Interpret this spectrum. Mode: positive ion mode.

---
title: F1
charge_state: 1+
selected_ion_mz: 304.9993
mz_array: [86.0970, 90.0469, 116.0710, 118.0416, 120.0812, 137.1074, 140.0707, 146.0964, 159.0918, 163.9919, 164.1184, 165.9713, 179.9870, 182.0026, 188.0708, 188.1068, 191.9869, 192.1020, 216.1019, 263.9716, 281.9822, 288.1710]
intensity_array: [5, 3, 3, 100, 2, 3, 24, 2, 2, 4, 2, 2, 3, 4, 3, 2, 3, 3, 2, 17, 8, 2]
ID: Tentative formulas, best first: C10H10ClN2O5S+ (51% of fragment height). RT 229 s.

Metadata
Species: Alteromonas
Mass spectrometer: Q Exactive
Method: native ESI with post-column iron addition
Genotype: wild type
Extract: PPL SPE, acidified to pH 2
Medium: iron-free medium
Dataset: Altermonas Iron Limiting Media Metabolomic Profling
